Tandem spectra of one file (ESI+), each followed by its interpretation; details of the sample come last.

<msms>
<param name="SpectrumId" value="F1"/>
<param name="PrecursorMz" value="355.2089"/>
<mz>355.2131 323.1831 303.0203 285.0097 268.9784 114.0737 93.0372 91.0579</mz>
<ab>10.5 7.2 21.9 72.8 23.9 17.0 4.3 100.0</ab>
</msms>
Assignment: Reads as siloxane background ion. Confidence 0.95. RT 574 s.

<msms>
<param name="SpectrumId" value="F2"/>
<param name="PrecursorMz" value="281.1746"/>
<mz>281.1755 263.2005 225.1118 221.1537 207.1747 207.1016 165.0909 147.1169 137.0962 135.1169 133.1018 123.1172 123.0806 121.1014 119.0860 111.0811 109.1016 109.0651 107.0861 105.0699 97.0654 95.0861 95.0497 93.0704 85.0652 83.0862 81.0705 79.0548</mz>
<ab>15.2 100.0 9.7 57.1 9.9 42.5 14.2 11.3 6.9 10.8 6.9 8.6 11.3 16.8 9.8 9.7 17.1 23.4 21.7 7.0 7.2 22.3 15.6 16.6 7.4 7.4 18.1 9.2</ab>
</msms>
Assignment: Ion formula C16H25O4+; adduct and structure open. Confidence 1.00. RT 577 s.
Fragment ions: 79.0548 C6H7+; 81.0705 C6H9+; 83.0862 C6H11+; 85.0652 C5H9O+; 93.0704 C7H9+; 95.0497 C6H7O+; 95.0861 C7H11+; 97.0654 C6H9O+; 105.0699 C8H9+; 107.0861 C8H11+; 109.0651 C7H9O+; 109.1016 C8H13+; 111.0811 C7H11O+; 119.0860 C9H11+; 121.1014 C9H13+; 123.0806 C8H11O+; 123.1172 C9H15+; 133.1018 C10H13+; 135.1169 C10H15+; 137.0962 C9H13O+; 147.1169 C11H15+; 165.0909 C10H13O2+; 207.1016 C12H15O3+ loss of C4H10O; 207.1747 C14H23O+ loss of C2H2O3; 221.1537 C14H21O2+ loss of C2H4O2; 225.1118 C12H17O4+ loss of C4H8; 281.1755 precursor

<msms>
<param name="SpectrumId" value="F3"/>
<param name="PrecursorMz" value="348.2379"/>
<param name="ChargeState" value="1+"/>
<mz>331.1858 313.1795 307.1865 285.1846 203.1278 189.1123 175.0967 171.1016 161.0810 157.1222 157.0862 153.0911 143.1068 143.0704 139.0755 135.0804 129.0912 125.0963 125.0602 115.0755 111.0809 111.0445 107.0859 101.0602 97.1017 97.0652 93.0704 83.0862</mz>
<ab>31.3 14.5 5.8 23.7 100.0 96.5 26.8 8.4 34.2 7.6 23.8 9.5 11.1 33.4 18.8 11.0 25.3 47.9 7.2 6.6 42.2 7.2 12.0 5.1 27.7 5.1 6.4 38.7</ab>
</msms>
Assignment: Likely formula C17H30O6 ([M+NH4]+, ion C17H34NO6+). Class: Fatty Acyls. Confidence 0.81. RT 578 s.
Fragment ions: 83.0862 C6H11+; 93.0704 C7H9+; 97.0652 C6H9O+; 97.1017 C7H13+; 101.0602 C5H9O2+; 107.0859 C8H11+; 111.0445 C6H7O2+; 111.0809 C7H11O+; 115.0755 C6H11O2+; 125.0602 C7H9O2+; 125.0963 C8H13O+; 129.0912 C7H13O2+; 135.0804 C9H11O+; 139.0755 C8H11O2+; 143.0704 C7H11O3+; 143.1068 C8H15O2+; 153.0911 C9H13O2+; 157.0862 C8H13O3+; 157.1222 C9H17O2+; 161.0810 C7H13O4+; 171.1016 C9H15O3+; 175.0967 C8H15O4+; 189.1123 C9H17O4+; 203.1278 C10H19O4+
Structure candidates for C17H30O6 [M+NH4]+, most likely first: O=C(O)CCCCCCCOC(=O)CCCCCCCC(=O)O (in silico) 0.11; other 0.89

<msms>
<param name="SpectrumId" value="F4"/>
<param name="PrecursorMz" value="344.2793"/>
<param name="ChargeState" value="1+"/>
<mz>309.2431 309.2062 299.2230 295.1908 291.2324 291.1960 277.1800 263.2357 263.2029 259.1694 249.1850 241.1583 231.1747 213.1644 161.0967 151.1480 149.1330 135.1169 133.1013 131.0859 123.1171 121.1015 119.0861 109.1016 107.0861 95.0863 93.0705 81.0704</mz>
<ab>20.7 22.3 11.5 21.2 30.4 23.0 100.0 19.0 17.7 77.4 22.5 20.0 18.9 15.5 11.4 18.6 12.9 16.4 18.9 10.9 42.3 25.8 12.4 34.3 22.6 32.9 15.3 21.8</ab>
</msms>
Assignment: Likely formula C19H34O4 ([M+NH4]+, ion C19H38NO4+). Confidence 0.92. RT 579 s.
Fragment ions: 81.0704 C6H9+; 93.0705 C7H9+; 95.0863 C7H11+; 107.0861 C8H11+; 109.1016 C8H13+; 119.0861 C9H11+; 121.1015 C9H13+; 123.1171 C9H15+; 131.0859 C10H11+; 133.1013 C10H13+; 135.1169 C10H15+; 149.1330 C11H17+; 151.1480 C11H19+; 161.0967 C11H13O+; 213.1644 C16H21+; 231.1747 C16H23O+; 249.1850 C16H25O2+ loss of C3H13NO2; 291.2324 C19H31O2+ loss of 2 H2O + NH3; 299.2230 C17H31O4+ loss of C2H7N; 309.2431 C19H33O3+ loss of H2O + NH3

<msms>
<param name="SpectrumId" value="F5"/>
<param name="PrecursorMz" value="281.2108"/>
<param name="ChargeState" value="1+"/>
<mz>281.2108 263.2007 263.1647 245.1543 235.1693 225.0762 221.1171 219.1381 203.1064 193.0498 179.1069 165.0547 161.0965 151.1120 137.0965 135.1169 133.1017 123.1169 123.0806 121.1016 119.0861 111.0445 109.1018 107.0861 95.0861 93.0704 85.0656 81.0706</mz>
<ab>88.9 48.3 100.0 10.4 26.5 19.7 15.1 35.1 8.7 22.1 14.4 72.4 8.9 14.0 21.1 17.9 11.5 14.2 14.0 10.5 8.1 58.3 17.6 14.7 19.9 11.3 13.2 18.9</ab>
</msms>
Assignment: Ion formula probably C17H29O3+. Confidence 0.90. RT 581 s.
Fragment ions: 81.0706 C6H9+; 85.0656 C5H9O+; 93.0704 C7H9+; 95.0861 C7H11+; 107.0861 C8H11+; 109.1018 C8H13+; 111.0445 C6H7O2+; 119.0861 C9H11+; 121.1016 C9H13+; 123.0806 C8H11O+; 123.1169 C9H15+; 133.1017 C10H13+; 135.1169 C10H15+; 137.0965 C9H13O+; 151.1120 C10H15O+; 179.1069 C11H15O2+; 219.1381 C14H19O2+ loss of C3H10O; 235.1693 C15H23O2+ loss of C2H6O; 263.2007 C17H27O2+ loss of H2O; 281.2108 precursor
Structure candidates for C17H28O3 [M+H]+, most likely first: 10,11-Epoxy-7-ethyl-3,11-dimethyl-2,6-tridecadienoate, CCC(=CCCC(C)=CC(=O)O)CCC1OC1(C)CC 0.18; 3-Methyl-5-propyl-2-furannonanoic acid, CCCc1cc(C)c(CCCCCCCCC(=O)O)o1 0.04; 3-dodec-11-enylidene-5-hydroxyoxan-2-one, C=CCCCCCCCCCC=C1CC(O)COC1=O 0.03; other 0.75

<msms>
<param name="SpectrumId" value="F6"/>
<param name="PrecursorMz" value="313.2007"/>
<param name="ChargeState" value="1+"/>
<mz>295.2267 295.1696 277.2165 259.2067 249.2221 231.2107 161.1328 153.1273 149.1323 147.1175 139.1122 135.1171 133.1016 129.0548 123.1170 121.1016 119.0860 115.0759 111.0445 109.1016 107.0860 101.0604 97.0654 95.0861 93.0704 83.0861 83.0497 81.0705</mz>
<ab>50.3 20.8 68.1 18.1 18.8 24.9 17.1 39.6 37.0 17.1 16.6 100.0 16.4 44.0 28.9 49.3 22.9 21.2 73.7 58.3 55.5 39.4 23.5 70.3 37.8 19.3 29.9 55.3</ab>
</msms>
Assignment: Ion formula probably C17H29O5+. Confidence 0.81. RT 582 s.
Fragment ions: 81.0705 C6H9+; 83.0497 C5H7O+; 83.0861 C6H11+; 93.0704 C7H9+; 95.0861 C7H11+; 97.0654 C6H9O+; 101.0604 C5H9O2+; 107.0860 C8H11+; 109.1016 C8H13+; 111.0445 C6H7O2+; 115.0759 C6H11O2+; 119.0860 C9H11+; 121.1016 C9H13+; 123.1170 C9H15+; 129.0548 C6H9O3+; 133.1016 C10H13+; 135.1171 C10H15+; 139.1122 C9H15O+; 147.1175 C11H15+; 149.1323 C11H17+; 153.1273 C10H17O+; 161.1328 C12H17+

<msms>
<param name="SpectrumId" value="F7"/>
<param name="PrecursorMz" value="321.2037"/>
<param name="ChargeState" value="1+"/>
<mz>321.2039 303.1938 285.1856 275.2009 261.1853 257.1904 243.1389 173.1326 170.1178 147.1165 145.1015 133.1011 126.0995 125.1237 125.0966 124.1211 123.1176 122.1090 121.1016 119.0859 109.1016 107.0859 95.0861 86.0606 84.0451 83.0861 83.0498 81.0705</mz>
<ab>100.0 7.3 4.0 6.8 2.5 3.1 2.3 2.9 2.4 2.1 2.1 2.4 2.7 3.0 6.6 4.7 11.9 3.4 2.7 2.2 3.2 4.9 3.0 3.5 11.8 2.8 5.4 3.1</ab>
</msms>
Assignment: Ion formula probably C17H30NaO4+. This ion alone may not settle the call. Confidence 0.85. RT 582 s.
Fragment ions: 81.0705 C6H9+; 83.0498 C5H7O+; 83.0861 C6H11+; 95.0861 C7H11+; 107.0859 C8H11+; 109.1016 C8H13+; 119.0859 C9H11+; 121.1016 C9H13+; 123.1176 C9H15+; 125.0966 C8H13O+; 133.1011 C10H13+; 145.1015 C11H13+; 147.1165 C11H15+; 173.1326 C13H17+; 261.1853 C17H25O2+ loss of H5NaO2; 303.1938 C17H28NaO3+ loss of H2O; 321.2039 precursor

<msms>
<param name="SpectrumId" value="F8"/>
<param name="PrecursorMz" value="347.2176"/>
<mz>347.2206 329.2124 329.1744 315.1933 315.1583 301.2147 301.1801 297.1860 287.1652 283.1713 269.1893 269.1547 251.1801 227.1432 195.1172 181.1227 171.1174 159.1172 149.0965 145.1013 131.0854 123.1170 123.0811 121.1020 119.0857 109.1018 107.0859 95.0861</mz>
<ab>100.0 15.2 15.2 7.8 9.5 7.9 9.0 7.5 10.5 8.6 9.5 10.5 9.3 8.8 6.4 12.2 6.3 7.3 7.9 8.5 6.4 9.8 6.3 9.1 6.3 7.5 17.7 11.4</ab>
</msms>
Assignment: Losses from the precursor: CH4O to 315.1933. Low-mass fragments fit 171.1174 C13H15+, 145.1013 C11H13+, 131.0854 C10H11+, 123.1170 C9H15+, 123.0811 C8H11O+, 119.0857 C9H11+, 109.1018 C8H13+, 107.0859 C8H11+, 95.0861 C7H11+. RT 583 s.

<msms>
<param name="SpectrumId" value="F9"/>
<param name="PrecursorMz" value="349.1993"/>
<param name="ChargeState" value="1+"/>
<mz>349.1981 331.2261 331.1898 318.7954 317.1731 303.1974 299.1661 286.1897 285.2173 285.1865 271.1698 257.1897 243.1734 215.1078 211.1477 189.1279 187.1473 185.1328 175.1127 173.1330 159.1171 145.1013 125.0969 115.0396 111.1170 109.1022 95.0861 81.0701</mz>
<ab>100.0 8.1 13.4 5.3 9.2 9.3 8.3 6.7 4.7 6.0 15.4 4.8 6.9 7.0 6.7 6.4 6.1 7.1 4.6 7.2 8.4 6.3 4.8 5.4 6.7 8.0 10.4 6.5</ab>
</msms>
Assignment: Losses from the precursor: H2O to 331.1898, CH4O to 317.1731, C6H10O5 to 187.1473. Low-mass fragments fit 173.1330 C13H17+, 159.1171 C12H15+, 145.1013 C11H13+, 115.0396 C5H7O3+, 111.1170 C8H15+, 95.0861 C7H11+, 81.0701 C6H9+. RT 593 s.

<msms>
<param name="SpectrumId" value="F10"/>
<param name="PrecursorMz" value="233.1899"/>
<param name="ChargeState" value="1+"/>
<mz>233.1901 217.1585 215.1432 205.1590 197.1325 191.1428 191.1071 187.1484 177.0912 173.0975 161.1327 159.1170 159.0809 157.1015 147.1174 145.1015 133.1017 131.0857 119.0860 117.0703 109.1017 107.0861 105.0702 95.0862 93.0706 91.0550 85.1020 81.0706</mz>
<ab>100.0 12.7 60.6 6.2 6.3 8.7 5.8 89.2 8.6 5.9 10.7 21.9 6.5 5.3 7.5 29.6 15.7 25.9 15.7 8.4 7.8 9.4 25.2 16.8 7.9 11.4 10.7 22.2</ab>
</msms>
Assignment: Likely formula C16H24O ([M+H]+, ion C16H25O+). Confidence 0.82. RT 596 s.
Fragment ions: 81.0706 C6H9+; 85.1020 C6H13+; 91.0550 C7H7+; 93.0706 C7H9+; 95.0862 C7H11+; 105.0702 C8H9+; 107.0861 C8H11+; 109.1017 C8H13+; 117.0703 C9H9+; 119.0860 C9H11+; 131.0857 C10H11+; 133.1017 C10H13+; 145.1015 C11H13+ loss of C5H12O; 147.1174 C11H15+ loss of C5H10O; 159.1170 C12H15+ loss of C4H10O; 161.1327 C12H17+ loss of C4H8O; 187.1484 C14H19+ loss of C2H6O; 191.1428 C13H19O+ loss of C3H6; 205.1590 C14H21O+ loss of C2H4; 217.1585 C15H21O+ loss of CH4; 233.1901 precursor

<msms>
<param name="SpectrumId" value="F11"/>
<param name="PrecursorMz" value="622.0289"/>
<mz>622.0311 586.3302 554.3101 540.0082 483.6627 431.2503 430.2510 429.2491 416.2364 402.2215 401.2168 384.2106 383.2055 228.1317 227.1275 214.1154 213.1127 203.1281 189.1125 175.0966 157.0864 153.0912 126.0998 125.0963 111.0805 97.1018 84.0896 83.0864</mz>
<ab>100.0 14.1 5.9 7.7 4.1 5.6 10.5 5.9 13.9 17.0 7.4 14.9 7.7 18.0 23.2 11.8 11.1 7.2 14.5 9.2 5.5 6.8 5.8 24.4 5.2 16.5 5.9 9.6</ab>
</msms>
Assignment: Low-mass fragments fit 157.0864 C8H13O3+, 125.0963 C8H13O+, 111.0805 C7H11O+, 97.1018 C7H13+. RT 598 s.

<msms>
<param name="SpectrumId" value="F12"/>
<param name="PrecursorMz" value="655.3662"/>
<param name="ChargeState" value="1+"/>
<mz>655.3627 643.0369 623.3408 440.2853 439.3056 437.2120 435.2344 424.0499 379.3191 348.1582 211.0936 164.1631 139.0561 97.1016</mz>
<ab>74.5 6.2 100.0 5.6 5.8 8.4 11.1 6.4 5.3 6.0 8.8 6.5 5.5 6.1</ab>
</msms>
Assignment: Losses from the precursor: CH4O to 623.3408. Low-mass fragments fit 97.1016 C7H13+. RT 612 s.

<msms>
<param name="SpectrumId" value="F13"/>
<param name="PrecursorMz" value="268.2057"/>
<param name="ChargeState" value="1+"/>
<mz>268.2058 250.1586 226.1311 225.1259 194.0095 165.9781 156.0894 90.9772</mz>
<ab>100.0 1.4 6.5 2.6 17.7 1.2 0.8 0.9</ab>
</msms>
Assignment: Ion formula C19H26N+; adduct and structure open. This ion alone may not settle the call. RT 642 s.

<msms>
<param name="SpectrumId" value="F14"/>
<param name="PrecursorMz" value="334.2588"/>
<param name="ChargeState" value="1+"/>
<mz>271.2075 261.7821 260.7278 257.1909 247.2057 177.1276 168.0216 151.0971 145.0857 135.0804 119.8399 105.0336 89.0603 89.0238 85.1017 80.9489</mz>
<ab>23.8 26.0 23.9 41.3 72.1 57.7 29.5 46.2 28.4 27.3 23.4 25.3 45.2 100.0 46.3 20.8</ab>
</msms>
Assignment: Formula candidates: C17H36NO5+ (score 0.74, explains 58%). If C17H36NO5+: peaks explained: 177.1276 C12H17O+, 151.0971 C6H15O4+, 145.0857 C7H13O3+, 135.0804 C9H11O+, 105.0336 C7H5O+, 89.0238 C3H5O3+, 85.1017 C6H13+. RT 650 s.

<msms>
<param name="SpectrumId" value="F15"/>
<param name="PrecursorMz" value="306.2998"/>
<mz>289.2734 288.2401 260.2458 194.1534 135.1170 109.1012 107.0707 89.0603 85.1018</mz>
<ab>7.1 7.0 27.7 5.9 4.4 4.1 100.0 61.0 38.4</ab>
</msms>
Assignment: Likely formula C17H36O3 ([M+NH4]+, ion C17H40NO3+). Class: Organooxygen compounds. Confidence 0.90. RT 661 s.
Fragment ions: 85.1018 C6H13+; 107.0707 C4H11O3+; 109.1012 C8H13+; 135.1170 C10H15+
Structure candidates for C17H36O3 [M+NH4]+, most likely first: 2-(2-tridecoxyethoxy)ethanol, CCCCCCCCCCCCCOCCOCCO 0.16; 2-[2-(11-methyldodecoxy)ethoxy]ethanol, CC(C)CCCCCCCCCCOCCOCCO 0.08; CCC(C)CCCCCCCCCOCCOCCO (in silico) 0.03; other 0.73

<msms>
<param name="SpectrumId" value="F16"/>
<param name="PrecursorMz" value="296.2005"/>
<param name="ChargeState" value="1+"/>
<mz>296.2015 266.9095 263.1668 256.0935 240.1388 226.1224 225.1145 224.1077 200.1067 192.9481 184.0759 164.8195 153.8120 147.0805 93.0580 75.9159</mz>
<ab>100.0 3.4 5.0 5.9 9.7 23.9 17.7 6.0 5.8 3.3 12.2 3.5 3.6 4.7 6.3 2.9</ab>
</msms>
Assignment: Losses from the precursor: C4H8 to 240.1388. Low-mass fragments fit 147.0805 C10H11O+. RT 673 s.

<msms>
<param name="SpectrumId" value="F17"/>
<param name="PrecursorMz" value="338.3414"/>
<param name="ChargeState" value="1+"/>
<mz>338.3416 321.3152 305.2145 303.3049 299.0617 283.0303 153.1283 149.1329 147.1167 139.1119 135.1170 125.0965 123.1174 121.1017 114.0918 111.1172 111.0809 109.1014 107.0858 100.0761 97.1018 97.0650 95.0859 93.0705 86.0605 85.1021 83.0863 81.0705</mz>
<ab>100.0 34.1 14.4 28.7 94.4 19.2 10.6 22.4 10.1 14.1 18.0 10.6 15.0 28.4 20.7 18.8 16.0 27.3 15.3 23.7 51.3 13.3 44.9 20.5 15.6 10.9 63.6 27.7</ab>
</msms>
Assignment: Ion formula C22H44NO+; adduct and structure open. Confidence 1.00. RT 690 s.
Fragment ions: 81.0705 C6H9+; 83.0863 C6H11+; 85.1021 C6H13+; 86.0605 C4H8NO+; 93.0705 C7H9+; 95.0859 C7H11+; 97.0650 C6H9O+; 97.1018 C7H13+; 100.0761 C5H10NO+; 107.0858 C8H11+; 109.1014 C8H13+; 111.0809 C7H11O+; 111.1172 C8H15+; 114.0918 C6H12NO+; 121.1017 C9H13+; 123.1174 C9H15+; 125.0965 C8H13O+; 135.1170 C10H15+; 139.1119 C9H15O+; 147.1167 C11H15+; 149.1329 C11H17+; 153.1283 C10H17O+; 303.3049 C22H39+ loss of H2O + NH3; 321.3152 C22H41O+ loss of NH3; 338.3416 precursor

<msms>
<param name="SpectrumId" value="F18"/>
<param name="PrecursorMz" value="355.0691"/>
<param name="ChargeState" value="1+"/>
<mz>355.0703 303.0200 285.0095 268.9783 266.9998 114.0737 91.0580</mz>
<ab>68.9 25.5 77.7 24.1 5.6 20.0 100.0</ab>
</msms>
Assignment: Reads as siloxane background ion. Confidence 0.95. RT 691 s.

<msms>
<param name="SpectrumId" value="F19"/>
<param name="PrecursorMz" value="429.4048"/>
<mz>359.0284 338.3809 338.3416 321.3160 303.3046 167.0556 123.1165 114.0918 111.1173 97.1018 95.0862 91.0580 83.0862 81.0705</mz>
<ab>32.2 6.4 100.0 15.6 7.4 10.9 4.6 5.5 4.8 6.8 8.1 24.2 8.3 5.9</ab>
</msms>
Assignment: Ion formula probably C25H53N2O3+. Confidence 0.78. RT 691 s.
Fragment ions: 81.0705 C6H9+; 83.0862 C6H11+; 95.0862 C7H11+; 97.1018 C7H13+; 111.1173 C8H15+; 114.0918 C6H12NO+; 123.1165 C9H15+; 303.3046 C22H39+; 321.3160 C22H41O+; 338.3416 C22H44NO+ loss of C3H9NO2

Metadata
Source given for the study: environmental samples
Instrument: Q Exactive
Method: acidic mobile phase
Material: seawater dissolved organic matter
Setting: surface seawater, pier
Project: 2D-DOM I
MassIVE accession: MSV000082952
